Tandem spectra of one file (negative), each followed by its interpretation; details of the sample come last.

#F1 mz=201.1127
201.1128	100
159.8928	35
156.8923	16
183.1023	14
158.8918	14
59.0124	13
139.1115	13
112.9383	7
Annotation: Ion formula C10H17O4-; adduct and structure open. The spectrum may be mixed. Retention 1488 s. Collision energy 21.5.

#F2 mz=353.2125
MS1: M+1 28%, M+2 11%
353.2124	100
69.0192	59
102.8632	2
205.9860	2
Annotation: Tentative composition C23H29O3-. This scan alone may not settle the call. Retention 1493 s. Collision energy 21.5.

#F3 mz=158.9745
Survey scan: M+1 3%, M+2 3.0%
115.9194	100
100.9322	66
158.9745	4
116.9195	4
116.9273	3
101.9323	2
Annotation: Likely inorganic or metal-containing ion. (p = 0.80). Retention 1493 s. Collision energy 21.5.

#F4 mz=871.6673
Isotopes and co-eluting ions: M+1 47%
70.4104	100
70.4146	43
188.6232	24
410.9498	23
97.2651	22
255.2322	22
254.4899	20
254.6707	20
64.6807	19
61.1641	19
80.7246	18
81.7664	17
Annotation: Tentative composition C53H91O9-. This scan alone may not settle the call. Much of the strong signal is not assigned to this ion. Retention 1481 s. Collision energy 21.5.

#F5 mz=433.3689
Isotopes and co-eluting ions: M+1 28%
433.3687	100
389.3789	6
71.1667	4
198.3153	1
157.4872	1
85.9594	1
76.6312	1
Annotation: Ion formula C28H49O3-; adduct and structure open. This scan alone may not settle the call. Retention 1491 s. Collision energy 21.5.

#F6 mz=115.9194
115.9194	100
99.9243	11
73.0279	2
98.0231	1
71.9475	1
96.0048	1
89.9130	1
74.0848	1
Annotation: Likely inorganic or metal-containing ion. This scan alone may not settle the call. (p = 0.78). Retention 1487 s. Collision energy 21.5.

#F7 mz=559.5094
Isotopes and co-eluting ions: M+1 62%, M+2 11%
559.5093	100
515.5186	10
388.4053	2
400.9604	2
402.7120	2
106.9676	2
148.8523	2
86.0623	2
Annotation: Likely inorganic or metal-containing ion. (p = 0.65). Retention 1493 s. Collision energy 21.5.

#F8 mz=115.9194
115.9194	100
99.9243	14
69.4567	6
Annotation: Likely inorganic or metal-containing ion. This scan alone may not settle the call. (p = 0.78). Retention 1476 s. Collision energy 21.5.

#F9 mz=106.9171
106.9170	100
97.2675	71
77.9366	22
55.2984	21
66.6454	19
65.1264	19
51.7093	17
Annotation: Likely inorganic or metal-containing ion. This scan alone may not settle the call. (p = 0.77). Retention 1489 s. Collision energy 21.5.

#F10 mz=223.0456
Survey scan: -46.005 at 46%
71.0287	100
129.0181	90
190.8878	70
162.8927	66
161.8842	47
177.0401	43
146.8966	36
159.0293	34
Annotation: Likely inorganic or metal-containing ion. (p = 0.80). Retention 1489 s. Collision energy 21.5.

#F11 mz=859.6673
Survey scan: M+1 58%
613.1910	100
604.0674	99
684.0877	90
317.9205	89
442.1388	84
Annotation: Tentative composition C52H91O9-. This scan alone may not settle the call. Much of the strong signal is not assigned to this ion. Retention 1493 s. Collision energy 21.5.

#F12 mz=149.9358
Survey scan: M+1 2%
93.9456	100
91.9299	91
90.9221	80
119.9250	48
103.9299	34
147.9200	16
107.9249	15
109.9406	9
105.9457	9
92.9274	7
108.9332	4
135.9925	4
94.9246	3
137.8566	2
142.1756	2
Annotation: Likely inorganic or metal-containing ion. (p = 0.80). Retention 1477 s. Collision energy 21.5.

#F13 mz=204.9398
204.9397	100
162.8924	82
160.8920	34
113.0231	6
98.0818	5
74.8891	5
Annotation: Likely inorganic or metal-containing ion. (p = 0.80). Retention 1491 s. Collision energy 21.5.

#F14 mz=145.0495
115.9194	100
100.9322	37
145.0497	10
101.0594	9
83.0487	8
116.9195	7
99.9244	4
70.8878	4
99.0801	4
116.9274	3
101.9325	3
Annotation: Likely inorganic or metal-containing ion. (p = 0.80) The spectrum may be mixed. Retention 1494 s. Collision energy 21.5.

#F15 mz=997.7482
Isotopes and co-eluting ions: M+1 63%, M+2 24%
997.7482	100	C57H106O11P- precursor
279.2329	29	C18H31O2-
269.2488	21	C17H33O2-
255.2328	20	C16H31O2-
110.8649	6
391.2276	3	C26H31O3-
405.2418	2	C20H38O6P-
293.2489	1	C19H33O2-
717.5108	1
448.0790	1
735.5191	1
167.7985	1
326.8360	1
74.0888	1
Annotation: Likely formula C57H107O11P ([M-H]-, ion C57H106O11P-). (p = 0.81). Retention 1479 s. Collision energy 21.5.
Structure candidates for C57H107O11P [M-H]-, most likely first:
  CCCCCC=CCC=CCCCCCCCC(=O)OC(COC(=O)CCCCCCCCCCCCCCC)COP(=O)(O)OCC(O)COC(=O)CCCCCCCCCCCCCCCC (in silico) (12%)
  CCCCCC=CCC=CCCCCCCCC(=O)OC(COC(=O)CCCCCCCCCCCCCCCC)COP(=O)(O)OCC(O)COC(=O)CCCCCCCCCCCCCCC (in silico) (5%)
  CCCCCC=CCC=CCCCCCCCC(=O)OC(COC(=O)CCCCCCCCCCCCCCCC)COP(=O)(O)OCC(CO)OC(=O)CCCCCCCCCCCCCCC (in silico) (3%)
  something else (80%)

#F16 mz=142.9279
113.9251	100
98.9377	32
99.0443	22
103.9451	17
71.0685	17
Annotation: Likely inorganic or metal-containing ion. (p = 0.65) The spectrum may be mixed. Retention 1492 s. Collision energy 21.5.

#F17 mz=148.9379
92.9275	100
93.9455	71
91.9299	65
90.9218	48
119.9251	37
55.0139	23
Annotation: Likely inorganic or metal-containing ion. (p = 0.80) The spectrum may be mixed. Retention 1487 s. Collision energy 21.5.

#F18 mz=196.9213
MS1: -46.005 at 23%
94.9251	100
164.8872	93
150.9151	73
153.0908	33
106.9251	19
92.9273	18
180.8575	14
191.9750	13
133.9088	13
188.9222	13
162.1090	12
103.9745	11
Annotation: Likely inorganic or metal-containing ion. (p = 0.80). Retention 1492 s. Collision energy 21.5.

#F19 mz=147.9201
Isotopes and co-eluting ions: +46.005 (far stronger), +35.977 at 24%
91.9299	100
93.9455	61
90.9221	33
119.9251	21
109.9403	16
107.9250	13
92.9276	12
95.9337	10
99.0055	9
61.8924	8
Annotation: Likely inorganic or metal-containing ion. (p = 0.80). Retention 1480 s. Collision energy 21.5.

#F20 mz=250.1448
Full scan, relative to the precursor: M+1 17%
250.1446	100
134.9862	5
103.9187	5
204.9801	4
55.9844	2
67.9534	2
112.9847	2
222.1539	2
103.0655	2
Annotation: Likely inorganic or metal-containing ion. This scan alone may not settle the call. (p = 0.78). Retention 1483 s. Collision energy 21.5.

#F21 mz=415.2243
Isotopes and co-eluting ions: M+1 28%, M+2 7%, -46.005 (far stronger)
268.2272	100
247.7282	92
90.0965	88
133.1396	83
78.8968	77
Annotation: Tentative composition C23H31N2O5-. This ion alone may not settle the call. Much of the strong signal is not assigned to this ion. Retention 1484 s. Collision energy 21.5.

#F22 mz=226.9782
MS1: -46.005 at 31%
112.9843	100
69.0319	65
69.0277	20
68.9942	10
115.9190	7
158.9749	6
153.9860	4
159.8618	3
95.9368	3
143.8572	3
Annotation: Likely inorganic or metal-containing ion. This scan alone may not settle the call. (p = 0.78). Retention 1492 s. Collision energy 21.5.

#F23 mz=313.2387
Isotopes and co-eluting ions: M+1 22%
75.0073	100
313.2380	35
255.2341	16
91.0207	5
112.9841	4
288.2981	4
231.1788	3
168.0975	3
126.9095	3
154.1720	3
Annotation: Likely formula C18H34O4 ([M-H]-, ion C18H33O4-). Retention 1479 s. Collision energy 21.5.

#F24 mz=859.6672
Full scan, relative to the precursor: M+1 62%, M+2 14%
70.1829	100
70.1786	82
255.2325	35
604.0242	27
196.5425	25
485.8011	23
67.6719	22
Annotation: Tentative composition C52H91O9-. Much of the strong signal is not assigned to this ion. Retention 1482 s. Collision energy 21.5.

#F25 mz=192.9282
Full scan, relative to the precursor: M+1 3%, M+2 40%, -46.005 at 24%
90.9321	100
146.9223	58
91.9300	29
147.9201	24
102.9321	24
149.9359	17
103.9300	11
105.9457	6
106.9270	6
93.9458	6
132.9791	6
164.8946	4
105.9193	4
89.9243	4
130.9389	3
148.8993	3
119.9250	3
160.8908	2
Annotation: Likely inorganic or metal-containing ion. (p = 0.80). Retention 1481 s. Collision energy 21.5.

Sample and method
Sample origin: Solanum lycopersicum
Instrument: Thermo Q Exactive Plus Orbitrap
Material: roots
Extract: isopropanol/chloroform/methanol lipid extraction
Treatment: hypoxia (48 h waterlogging)
Strain: Moneymaker
Method: C30 reversed phase, negative mode
This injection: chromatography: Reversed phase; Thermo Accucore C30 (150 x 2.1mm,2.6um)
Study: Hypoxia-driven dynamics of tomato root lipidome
